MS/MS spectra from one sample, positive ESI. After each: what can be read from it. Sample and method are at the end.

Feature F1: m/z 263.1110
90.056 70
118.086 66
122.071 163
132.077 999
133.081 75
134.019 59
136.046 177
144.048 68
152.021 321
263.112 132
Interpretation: By mass alone: 122.071 C6H8N3+, 118.086 C5H12NO2+, 90.056 C3H8NO2+. RT 15 s.

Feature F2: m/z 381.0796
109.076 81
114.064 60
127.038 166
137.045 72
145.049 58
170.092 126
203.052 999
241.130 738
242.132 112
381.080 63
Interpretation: By mass alone: 170.092 C7H12N3O2+, 109.076 C6H9N2+. RT 18 s.

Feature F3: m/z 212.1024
95.061 189 C5H7N2+
96.069 527
109.076 999 C6H9N2+
110.074 93
121.068 146
124.086 217
126.102 112 C6H12N3+ loss of C3H2O3
153.065 442 C7H9N2O2+ loss of C2H5NO
170.092 270 C7H12N3O2+ loss of C2H2O
212.102 178 precursor
Interpretation: [M+H]+ of C9H13N3O3; best candidate, uncertain: N-Acetyl-3-methylhistidine, CC(=O)NC(Cc1cncn1C)C(=O)O. Class: Carboxylic acids and derivatives. (p = 0.69). RT 19 s.
Ranked candidates for C9H13N3O3 [M+H]+: N-Acetyl-3-methylhistidine, CC(=O)NC(Cc1cncn1C)C(=O)O: 0.69; N-Acetyl-1-methyl-histidine, CC(=O)NC(Cc1cn(C)cn1)C(=O)O: 0.07; none of these: 0.24

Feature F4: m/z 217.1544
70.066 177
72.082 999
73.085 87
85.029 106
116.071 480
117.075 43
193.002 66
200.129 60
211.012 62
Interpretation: The ion is C10H21N2O3+. This scan alone may not settle the call. RT 27 s.

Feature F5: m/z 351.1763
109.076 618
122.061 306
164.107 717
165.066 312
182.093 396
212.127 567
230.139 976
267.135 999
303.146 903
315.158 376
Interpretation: By mass alone: 109.076 C6H9N2+. RT 29 s.

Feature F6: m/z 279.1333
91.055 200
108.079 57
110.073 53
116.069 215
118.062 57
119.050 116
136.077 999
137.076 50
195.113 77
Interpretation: The ion is C14H19N2O4+. This scan alone may not settle the call. RT 44 s.

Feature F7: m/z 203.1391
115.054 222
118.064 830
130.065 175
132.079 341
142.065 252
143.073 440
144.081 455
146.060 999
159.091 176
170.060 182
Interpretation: The ion is C9H19N2O3+. Some main peaks are unassigned, so the spectrum may be mixed. RT 51 s.

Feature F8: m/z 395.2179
111.045 999 C6H7O2+
216.124 288 C10H18NO4+
219.148 142 C13H19N2O+
232.135 105
238.145 147
267.170 203 C14H23N2O3+
285.179 107
312.146 106 C18H20N2O3+•
377.209 133
395.218 474 precursor
Interpretation: C20H31N2O6+; most likely C20H30N2O6 as [M+H]+. No structure assigned. (p = 0.90). RT 176 s.

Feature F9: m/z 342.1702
209.094 124
222.069 184
237.091 372 C16H13O2+
238.093 84
265.086 999 C17H13O3+ loss of C3H11NO
266.092 225
282.089 498 C17H14O4+•
297.112 917 C18H17O4+ loss of C2H7N
298.114 119
342.170 355 precursor
Interpretation: The ion is C20H24NO4+. Class: Aporphines. (p = 1.00). RT 200 s.
Ranked candidates for C20H23NO4 [M+H]+: Magnoflorine, COc1cc2c3c(c1[O-])-c1c(ccc(OC)c1O)CC3[N+](C)(C)CC2: 0.30; none of these: 0.70

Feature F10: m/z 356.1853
226.099 98 C15H14O2+•
257.116 158 C16H17O3+ loss of C5H9NO
279.103 80
280.109 246 C18H16O3+•
281.083 76
284.106 104
285.113 247
296.105 181 C18H16O4+•
311.126 163 C19H19O4+ loss of C2H7N
356.186 999 precursor
Interpretation: The ion is C21H26NO4+. (p = 1.00). RT 202 s.

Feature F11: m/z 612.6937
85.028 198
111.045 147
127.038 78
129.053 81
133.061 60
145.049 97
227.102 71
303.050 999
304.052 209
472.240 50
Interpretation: By mass alone: 111.045 C6H7O2+, 85.028 C4H5O2+. RT 238 s.

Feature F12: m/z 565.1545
271.060 880 C15H11O5+
272.063 146
287.055 999 C15H11O6+
288.060 190
289.061 48
Interpretation: [M+H]+ of C26H28O14; a weak lead is Apiin, O=c1cc(-c2ccc(O)cc2)oc2cc(OC3OC(CO)C(O)C(O)C3OC3OCC(O)(CO)C3O)cc(O)c12 or something close to it. (p = 0.60). RT 240 s.
Ranked candidates for C26H28O14 [M+H]+: Apiin, O=c1cc(-c2ccc(O)cc2)oc2cc(OC3OC(CO)C(O)C(O)C3OC3OCC(O)(CO)C3O)cc(O)c12: 0.48; none of these: 0.52

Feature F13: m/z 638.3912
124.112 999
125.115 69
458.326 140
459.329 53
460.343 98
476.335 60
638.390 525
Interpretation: Neutral losses: C6H12O6 to 458.326. By mass alone: 124.112 C8H14N+. RT 257 s.

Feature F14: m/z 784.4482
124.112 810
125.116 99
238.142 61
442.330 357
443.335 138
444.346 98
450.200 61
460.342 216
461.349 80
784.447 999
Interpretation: Neutral losses: C12H20O10 to 460.342. By mass alone: 124.112 C8H14N+. RT 281 s.

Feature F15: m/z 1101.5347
129.054 500 C6H9O3+
145.049 287 C6H9O4+
147.065 999 C6H11O4+
163.060 294 C6H11O5+
255.085 137 C12H15O6+
271.241 459 C20H31+
272.245 127
273.097 276 C12H17O7+
309.117 768 C12H21O9+
325.113 229 C12H21O10+
Interpretation: [M+H]+ of C50H84O26; a weak lead is C=CC(C)(CCC=C(C)CCC=C(C)CCC=C(C)COC1OC(COC2OC(C)C(O)C(O)C2O)C(O)C(O)C1OC1OC(CO)C(O)C(O)C1O)OC1OC(CO)C(OC2OC(CO)C(O)C(O)C2O)C(O)C1O or something close to it. Class: Prenol lipids. (p = 0.53). RT 286 s.
Ranked candidates for C50H84O26 [M+H]+: C=CC(C)(CCC=C(C)CCC=C(C)CCC=C(C)COC1OC(COC2OC(C)C(O)C(O)C2O)C(O)C(O)C1OC1OC(CO)C(O)C(O)C1O)OC1OC(CO)C(O)C(O)C1OC1OC(CO)C(O)C(O)C1O: 0.20; Capsianoside III, C=CC(C)(CCC=C(C)CCC=C(C)CCC=C(C)COC1OC(CO)C(O)C(O)C1OC1OC(COC2OC(C)C(O)C(O)C2O)C(O)C(O)C1O)OC1OC(CO)C(O)C(O)C1OC1OC(CO)C(O)C(O)C1O: 0.17; C=CC(C)(CCC=C(C)CCC=C(C)CCC=C(C)COC1OC(COC2OC(C)C(O)C(O)C2O)C(O)C(O)C1OC1OC(CO)C(O)C(O)C1O)OC1OC(CO)C(OC2OC(CO)C(O)C(O)C2O)C(O)C1O: 0.05; C=CC(C)(CCC=C(C)CCC=C(C)C(O)CC=C(C)COC1OC(COC2OC(C)C(O)C(O)C2O)C(OC2OC(C)C(O)C(O)C2O)C(O)C1O)OC1OC(CO)C(O)C(O)C1OC1OC(CO)C(O)C(O)C1O: 0.04; none of these: 0.54

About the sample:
Source given for the study: food metagenome
MS platform: maXis
Method: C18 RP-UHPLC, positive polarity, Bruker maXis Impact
Treatment: raw
Extract: ethanol
Material: marinated chicken breast, foster farms
Dataset: GFOP - Food - Plate5 meat
